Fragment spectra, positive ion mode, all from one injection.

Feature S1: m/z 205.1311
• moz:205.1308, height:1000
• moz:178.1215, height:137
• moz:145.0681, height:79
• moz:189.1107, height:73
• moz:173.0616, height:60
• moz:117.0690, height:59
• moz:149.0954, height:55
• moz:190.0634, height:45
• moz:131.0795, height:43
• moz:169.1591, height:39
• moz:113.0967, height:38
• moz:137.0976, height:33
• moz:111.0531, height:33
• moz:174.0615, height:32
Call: Composition C10H18N2NaO+; not identified further. Another ion of the same compound would help confirm this. Elutes at 3.4 min.

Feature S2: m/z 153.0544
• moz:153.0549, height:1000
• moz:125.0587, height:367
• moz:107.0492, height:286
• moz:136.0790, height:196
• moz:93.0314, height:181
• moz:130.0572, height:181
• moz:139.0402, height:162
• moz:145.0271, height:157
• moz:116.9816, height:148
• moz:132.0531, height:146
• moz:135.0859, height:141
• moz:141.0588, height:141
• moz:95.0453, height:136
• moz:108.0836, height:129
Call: Best ion formula, uncertain: C8H9O3+. Much of the strong signal is not assigned to this ion. Elutes at 2.6 min.

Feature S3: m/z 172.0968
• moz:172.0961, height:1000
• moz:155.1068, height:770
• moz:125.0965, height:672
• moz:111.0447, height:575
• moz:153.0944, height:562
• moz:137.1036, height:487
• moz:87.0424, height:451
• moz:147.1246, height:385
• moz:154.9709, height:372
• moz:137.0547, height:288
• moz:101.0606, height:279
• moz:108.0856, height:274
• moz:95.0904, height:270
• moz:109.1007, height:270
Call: Best ion formula, uncertain: C8H14NO3+. Much of the strong signal is not assigned to this ion. Elutes at 3.1 min.

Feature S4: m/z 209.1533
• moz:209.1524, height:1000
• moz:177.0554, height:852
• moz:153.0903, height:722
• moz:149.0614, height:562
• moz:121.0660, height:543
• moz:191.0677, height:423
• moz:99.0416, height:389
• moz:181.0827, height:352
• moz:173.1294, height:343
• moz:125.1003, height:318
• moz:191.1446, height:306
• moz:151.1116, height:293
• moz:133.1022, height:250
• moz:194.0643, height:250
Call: Best ion formula, uncertain: C13H21O2+. Much of the strong signal is not assigned to this ion. Elutes at 3.1 min.

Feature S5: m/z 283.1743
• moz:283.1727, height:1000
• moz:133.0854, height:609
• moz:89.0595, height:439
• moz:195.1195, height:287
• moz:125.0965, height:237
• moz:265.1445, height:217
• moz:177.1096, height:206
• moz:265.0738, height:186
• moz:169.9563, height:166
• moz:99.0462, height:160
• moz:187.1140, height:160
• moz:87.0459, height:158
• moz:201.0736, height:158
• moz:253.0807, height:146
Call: Best ion formula, uncertain: C12H27O7+. This scan alone may not settle the call. Much of the strong signal is not assigned to this ion. Elutes at 2.6 min.

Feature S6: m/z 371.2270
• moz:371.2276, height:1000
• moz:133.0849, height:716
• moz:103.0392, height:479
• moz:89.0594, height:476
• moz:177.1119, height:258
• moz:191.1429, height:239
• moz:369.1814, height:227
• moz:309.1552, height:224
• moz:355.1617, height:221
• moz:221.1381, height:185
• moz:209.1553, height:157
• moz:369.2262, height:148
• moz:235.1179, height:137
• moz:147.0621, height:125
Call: Best ion formula, uncertain: C16H35O9+. Estimated probability 0.65. Elutes at 2.8 min.
Peak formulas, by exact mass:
  371.2276 C16H35O9+ (precursor)
  309.1552 C13H25O8+ (loss of C3H10O)
  221.1381 C10H21O5+ (loss of C6H14O4)
  191.1429 C13H19O+ (loss of C3H16O8)
  177.1119 C8H17O4+ (loss of C8H18O5)
  133.0849 C6H13O3+
  103.0392 C4H7O3+
  89.0594 C4H9O2+

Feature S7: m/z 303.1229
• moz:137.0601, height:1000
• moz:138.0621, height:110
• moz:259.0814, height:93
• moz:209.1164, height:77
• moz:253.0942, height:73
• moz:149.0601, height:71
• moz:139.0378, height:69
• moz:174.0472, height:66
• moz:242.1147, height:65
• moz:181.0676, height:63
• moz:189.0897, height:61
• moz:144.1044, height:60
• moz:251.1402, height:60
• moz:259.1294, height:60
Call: Best ion formula, uncertain: C17H19O5+. Estimated probability 0.81. Elutes at 2.6 min.
Peak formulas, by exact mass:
  189.0897 C12H13O2+ (loss of C5H6O3)
  149.0601 C9H9O2+ (loss of C8H10O3)
  139.0378 C7H7O3+ (loss of C10H12O2)
  137.0601 C8H9O2+ (loss of C9H10O3)

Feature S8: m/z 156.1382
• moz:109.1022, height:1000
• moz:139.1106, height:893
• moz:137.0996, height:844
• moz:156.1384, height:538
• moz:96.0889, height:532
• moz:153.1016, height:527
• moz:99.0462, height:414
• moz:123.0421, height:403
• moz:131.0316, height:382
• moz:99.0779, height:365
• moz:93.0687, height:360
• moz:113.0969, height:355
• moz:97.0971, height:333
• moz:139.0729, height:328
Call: Best ion formula, uncertain: C9H18NO+. Much of the strong signal is not assigned to this ion. Elutes at 3.6 min.

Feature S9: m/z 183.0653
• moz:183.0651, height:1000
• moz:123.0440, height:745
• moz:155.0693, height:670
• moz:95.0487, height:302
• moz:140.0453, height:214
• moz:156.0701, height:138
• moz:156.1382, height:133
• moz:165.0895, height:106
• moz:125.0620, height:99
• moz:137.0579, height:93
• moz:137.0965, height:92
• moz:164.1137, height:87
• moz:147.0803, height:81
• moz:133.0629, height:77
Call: [M+H]+ of C9H10O4; best candidate, uncertain: Syringaldehyde, COc1cc(C=O)cc(OC)c1O. Estimated probability 0.65. Elutes at 3.1 min.
Peak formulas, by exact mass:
  183.0651 C9H11O4+ (precursor)
  155.0693 C8H11O3+ (loss of CO)
  123.0440 C7H7O2+ (loss of C2H4O2)
  95.0487 C6H7O+ (loss of C3H4O3)
Ranked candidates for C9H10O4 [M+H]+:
  65% Syringaldehyde, COc1cc(C=O)cc(OC)c1O
  35% something else

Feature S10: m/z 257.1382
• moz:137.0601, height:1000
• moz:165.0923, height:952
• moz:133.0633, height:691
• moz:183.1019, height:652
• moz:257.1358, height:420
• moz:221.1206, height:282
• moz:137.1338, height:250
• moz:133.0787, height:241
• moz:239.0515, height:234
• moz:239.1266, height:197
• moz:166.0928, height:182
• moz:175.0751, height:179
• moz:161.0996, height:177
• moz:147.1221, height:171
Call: Best ion formula, uncertain: C13H21O5+. Elutes at 2.8 min.

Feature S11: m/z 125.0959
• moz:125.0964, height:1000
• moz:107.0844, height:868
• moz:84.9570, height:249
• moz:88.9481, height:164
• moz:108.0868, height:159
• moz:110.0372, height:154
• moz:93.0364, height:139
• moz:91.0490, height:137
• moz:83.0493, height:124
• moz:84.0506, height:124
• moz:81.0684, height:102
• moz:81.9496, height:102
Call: Best ion formula, uncertain: C8H13O+. Elutes at 2.9 min.

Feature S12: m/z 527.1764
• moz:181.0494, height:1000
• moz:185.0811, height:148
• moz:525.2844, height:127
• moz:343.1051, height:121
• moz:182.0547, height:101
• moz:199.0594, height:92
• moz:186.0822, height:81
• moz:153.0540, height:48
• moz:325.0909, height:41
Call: [M+H]+ of C24H30O13; a weak lead is COc1cc(C(=O)OCC2OC(Oc3cc(OC)c(OC)c(OC)c3)C(O)C(O)C2O)cc(OC)c1O or something close to it. Estimated probability 0.52. Elutes at 3.5 min.
Peak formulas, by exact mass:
  325.0909 C15H17O8+
  199.0594 C9H11O5+
  185.0811 C9H13O4+
  181.0494 C9H9O4+
  153.0540 C8H9O3+
Ranked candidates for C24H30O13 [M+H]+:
  12% COc1cc(C(=O)OCC2OC(Oc3cc(OC)c(OC)c(OC)c3)C(O)C(O)C2O)cc(OC)c1O
  4% COc1cc(OC)c(OC2OC(COC(=O)c3cc(OC)c(O)c(OC)c3)C(O)C(O)C2O)c(OC)c1 (in silico)
  84% something else

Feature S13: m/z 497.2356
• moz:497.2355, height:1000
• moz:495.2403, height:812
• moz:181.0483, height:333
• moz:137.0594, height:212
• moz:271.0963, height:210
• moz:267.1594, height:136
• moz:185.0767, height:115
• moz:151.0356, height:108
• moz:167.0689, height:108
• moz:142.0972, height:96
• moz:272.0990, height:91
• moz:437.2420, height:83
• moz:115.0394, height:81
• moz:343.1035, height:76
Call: Composition C20H42KO11+; not identified further. Another ion of the same compound would help confirm this. Elutes at 3.2 min.

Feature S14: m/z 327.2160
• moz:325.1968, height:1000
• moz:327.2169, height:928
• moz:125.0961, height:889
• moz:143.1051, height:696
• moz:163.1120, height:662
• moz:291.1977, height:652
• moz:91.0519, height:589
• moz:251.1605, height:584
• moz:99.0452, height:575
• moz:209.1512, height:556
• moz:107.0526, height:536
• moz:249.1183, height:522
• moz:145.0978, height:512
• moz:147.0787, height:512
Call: Best ion formula, uncertain: C18H31O5+. This scan alone may not settle the call. Much of the strong signal is not assigned to this ion. Elutes at 3.7 min.

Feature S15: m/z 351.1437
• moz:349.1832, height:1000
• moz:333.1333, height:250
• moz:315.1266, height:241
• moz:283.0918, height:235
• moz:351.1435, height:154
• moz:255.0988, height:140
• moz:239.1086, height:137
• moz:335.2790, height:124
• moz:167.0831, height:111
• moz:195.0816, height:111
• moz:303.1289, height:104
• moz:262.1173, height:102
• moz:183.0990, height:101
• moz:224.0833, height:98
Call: Best ion formula, uncertain: C18H23O7+. This spectrum alone may not be enough to confirm it. Much of the strong signal is not assigned to this ion. Elutes at 2.9 min.

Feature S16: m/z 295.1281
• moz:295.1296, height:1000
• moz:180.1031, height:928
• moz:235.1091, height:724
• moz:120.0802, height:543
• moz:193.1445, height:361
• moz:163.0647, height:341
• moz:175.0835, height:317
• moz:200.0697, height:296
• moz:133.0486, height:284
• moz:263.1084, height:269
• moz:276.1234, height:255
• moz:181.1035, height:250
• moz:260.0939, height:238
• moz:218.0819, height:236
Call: [M+H]+ of C14H18N2O5; probably Aspartame, COC(=O)C(Cc1ccccc1)NC(=O)C(N)CC(=O)O or a near isomer. Estimated probability 0.86. Elutes at 2.8 min.
Peak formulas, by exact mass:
  295.1296 C14H19N2O5+ (precursor)
  235.1091 C12H15N2O3+ (loss of C2H4O2)
  218.0819 C12H12NO3+ (loss of C2H7NO2)
  200.0697 C12H10NO2+ (loss of C2H9NO3)
  193.1445 C12H19NO+•
  180.1031 C10H14NO2+ (loss of C4H5NO3)
  133.0486 C5H9O4+ (loss of C9H10N2O)
  120.0802 C8H10N+ (loss of C6H9NO5)
Ranked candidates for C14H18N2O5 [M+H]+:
  32% Aspartame, COC(=O)C(Cc1ccccc1)NC(=O)C(N)CC(=O)O
  5% CC(NC(Cc1c[nH]c2ccc(O)cc12)C(=O)O)C(O)O
  63% something else

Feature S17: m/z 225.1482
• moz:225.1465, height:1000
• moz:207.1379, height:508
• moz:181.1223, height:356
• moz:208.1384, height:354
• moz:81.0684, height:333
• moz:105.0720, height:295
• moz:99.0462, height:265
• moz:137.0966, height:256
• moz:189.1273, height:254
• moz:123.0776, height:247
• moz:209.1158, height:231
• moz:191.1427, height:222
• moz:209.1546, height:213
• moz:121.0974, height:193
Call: Best ion formula, uncertain: C13H21O3+. Elutes at 3.6 min.

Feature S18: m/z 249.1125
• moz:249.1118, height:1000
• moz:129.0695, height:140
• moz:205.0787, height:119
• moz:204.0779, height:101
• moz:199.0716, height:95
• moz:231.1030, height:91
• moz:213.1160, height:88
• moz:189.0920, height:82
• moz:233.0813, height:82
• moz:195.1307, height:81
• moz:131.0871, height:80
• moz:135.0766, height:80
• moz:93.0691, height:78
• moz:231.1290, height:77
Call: Best ion formula, uncertain: C14H17O4+. Elutes at 3.0 min.

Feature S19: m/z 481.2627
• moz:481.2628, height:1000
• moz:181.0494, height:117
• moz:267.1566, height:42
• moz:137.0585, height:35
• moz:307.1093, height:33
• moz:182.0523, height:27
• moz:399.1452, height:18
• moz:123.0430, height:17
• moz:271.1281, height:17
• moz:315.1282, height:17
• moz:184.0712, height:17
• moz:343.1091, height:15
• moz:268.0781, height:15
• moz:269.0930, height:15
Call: Likely decaethylene glycol, OCCOCCOCCOCCOCCOCCOCCOCCOCCOCCO (C20H42O11, [M+Na]+). Another ion of the same compound would help confirm this. Estimated probability 0.89. Elutes at 3.2 min.
Peak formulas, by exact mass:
  481.2628 C20H42NaO11+ (precursor)
  315.1282 C11H23O10+ (loss of C9H19NaO)
  181.0494 C9H9O4+
  123.0430 C7H7O2+

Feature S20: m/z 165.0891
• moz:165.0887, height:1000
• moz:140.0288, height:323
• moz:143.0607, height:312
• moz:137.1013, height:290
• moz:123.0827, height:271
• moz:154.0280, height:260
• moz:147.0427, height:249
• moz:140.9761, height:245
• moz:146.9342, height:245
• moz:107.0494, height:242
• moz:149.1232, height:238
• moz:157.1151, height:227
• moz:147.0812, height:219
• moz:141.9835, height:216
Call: Composition C8H14NaO2+; not identified further. Another ion of the same compound would help confirm this. Much of the strong signal is not assigned to this ion. Elutes at 2.5 min.

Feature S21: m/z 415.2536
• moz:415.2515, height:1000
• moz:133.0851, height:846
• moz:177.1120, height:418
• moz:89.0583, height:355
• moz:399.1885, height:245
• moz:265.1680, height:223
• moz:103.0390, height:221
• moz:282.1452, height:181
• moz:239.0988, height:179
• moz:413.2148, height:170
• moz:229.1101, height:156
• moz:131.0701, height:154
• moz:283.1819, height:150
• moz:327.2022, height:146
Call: Likely Nonaethylene glycol, OCCOCCOCCOCCOCCOCCOCCOCCOCCO (C18H38O10, [M+H]+). Estimated probability 0.82. Elutes at 3.0 min.
Peak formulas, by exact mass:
  415.2515 C18H39O10+ (precursor)
  327.2022 C14H31O8+ (loss of C4H8O2)
  282.1452 C15H22O5+•
  177.1120 C8H17O4+
  133.0851 C6H13O3+
  131.0701 C6H11O3+
  103.0390 C4H7O3+
Ranked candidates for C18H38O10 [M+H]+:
  82% Nonaethylene glycol, OCCOCCOCCOCCOCCOCCOCCOCCOCCO
  7% OCCOCCOCCOCC(COCCO)COCCOCCOCCO
  4% COCOCOCCCOCOCCCOCOCCCOCCOCCO
  7% something else

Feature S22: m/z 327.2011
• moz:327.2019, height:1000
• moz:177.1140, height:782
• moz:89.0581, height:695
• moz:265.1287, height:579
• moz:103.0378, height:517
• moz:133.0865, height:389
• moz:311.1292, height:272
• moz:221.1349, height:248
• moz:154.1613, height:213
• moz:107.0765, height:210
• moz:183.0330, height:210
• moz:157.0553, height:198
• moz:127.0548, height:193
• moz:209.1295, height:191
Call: Best ion formula, uncertain: C14H31O8+. Much of the strong signal is not assigned to this ion. Elutes at 2.7 min.

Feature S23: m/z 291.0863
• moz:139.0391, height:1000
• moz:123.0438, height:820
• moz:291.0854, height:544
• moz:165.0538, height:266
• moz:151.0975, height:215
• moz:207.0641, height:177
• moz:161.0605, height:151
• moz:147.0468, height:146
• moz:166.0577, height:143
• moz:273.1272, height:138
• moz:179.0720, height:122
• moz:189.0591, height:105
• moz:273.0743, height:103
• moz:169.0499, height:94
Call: [M+H]+ of C15H14O6; a weak lead is epicatechin, Oc1cc(O)c2c(c1)OC(c1ccc(O)c(O)c1)C(O)C2 or something close to it. Estimated probability 0.52. Elutes at 2.5 min.
Peak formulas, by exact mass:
  291.0854 C15H15O6+ (precursor)
  273.0743 C15H13O5+ (loss of H2O)
  207.0641 C11H11O4+ (loss of C4H4O2)
  169.0499 C8H9O4+ (loss of C7H6O2)
  165.0538 C9H9O3+ (loss of C6H6O3)
  161.0605 C10H9O2+ (loss of C5H6O4)
  139.0391 C7H7O3+ (loss of C8H8O3)
  123.0438 C7H7O2+ (loss of C8H8O4)
Ranked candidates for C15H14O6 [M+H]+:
  32% epicatechin, Oc1cc(O)c2c(c1)OC(c1ccc(O)c(O)c1)C(O)C2
  5% 2-(2,3-dihydroxyphenyl)-3,4-dihydro-2H-chromene-3,5,7-triol, Oc1cc(O)c2c(c1)OC(c1cccc(O)c1O)C(O)C2
  63% something else

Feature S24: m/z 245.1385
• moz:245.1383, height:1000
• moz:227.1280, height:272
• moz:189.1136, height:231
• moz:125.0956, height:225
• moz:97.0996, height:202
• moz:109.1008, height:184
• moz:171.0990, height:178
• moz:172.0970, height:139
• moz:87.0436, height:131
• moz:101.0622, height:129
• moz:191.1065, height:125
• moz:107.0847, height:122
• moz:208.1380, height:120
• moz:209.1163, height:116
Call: Best ion formula, uncertain: C12H21O5+. Elutes at 3.4 min.

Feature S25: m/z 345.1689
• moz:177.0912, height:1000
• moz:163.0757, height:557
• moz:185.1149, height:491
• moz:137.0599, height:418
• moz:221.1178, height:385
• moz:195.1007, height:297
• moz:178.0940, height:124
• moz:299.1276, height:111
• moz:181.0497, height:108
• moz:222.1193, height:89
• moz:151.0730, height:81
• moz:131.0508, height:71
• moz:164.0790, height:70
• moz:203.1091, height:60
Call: Likely formula C20H24O5 ([M+H]+, ion C20H25O5+). Estimated probability 0.88. Elutes at 3.4 min.
Peak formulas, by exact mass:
  299.1276 C18H19O4+ (loss of C2H6O)
  221.1178 C13H17O3+ (loss of C7H8O2)
  195.1007 C11H15O3+ (loss of C9H10O2)
  181.0497 C9H9O4+ (loss of C11H16O)
  177.0912 C11H13O2+ (loss of C9H12O3)
  163.0757 C10H11O2+ (loss of C10H14O3)
  137.0599 C8H9O2+

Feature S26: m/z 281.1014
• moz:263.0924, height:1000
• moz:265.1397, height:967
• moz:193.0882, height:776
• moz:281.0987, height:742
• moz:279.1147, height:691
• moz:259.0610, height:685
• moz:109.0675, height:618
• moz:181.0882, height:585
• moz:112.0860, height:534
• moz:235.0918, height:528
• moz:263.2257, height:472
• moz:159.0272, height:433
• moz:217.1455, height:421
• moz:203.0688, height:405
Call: Best ion formula, uncertain: C14H17O6+. Much of the strong signal is not assigned to this ion. Elutes at 2.8 min.

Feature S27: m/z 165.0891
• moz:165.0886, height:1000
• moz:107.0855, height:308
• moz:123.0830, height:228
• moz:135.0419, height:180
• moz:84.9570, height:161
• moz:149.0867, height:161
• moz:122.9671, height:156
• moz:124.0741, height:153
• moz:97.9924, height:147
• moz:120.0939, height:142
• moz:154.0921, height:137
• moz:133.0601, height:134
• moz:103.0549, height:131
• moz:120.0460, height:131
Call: Best ion formula, uncertain: C8H14NaO2+. Another ion of the same compound would help confirm this. Elutes at 3.1 min.

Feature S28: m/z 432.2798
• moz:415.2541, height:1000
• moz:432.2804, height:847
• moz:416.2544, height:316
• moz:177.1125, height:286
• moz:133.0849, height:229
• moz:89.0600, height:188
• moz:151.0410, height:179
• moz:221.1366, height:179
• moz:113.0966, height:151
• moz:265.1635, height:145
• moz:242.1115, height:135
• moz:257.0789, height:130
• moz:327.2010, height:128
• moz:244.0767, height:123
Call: Best ion formula, uncertain: C18H42NO10+. This scan alone may not settle the call. Elutes at 2.9 min.

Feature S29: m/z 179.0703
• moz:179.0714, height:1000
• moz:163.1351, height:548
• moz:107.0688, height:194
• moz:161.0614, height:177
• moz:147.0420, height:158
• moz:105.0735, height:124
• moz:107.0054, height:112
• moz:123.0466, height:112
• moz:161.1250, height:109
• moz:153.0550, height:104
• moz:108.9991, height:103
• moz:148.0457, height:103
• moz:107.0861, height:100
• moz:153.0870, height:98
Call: Best ion formula, uncertain: C10H11O3+. Elutes at 3.5 min.

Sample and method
Source given for the study: environmental samples
Instrument: maXis
Study design: MS/MS data were collected from surfaces inside houses along a gradient of urbanization in the Amazon. Samples are from walls and floors in kitchens, bedrooms and living rooms of villages.
Material: house surface swab
Setting: houses along an urbanization gradient, Amazon
Project: Amazon urbanization - housing analysis
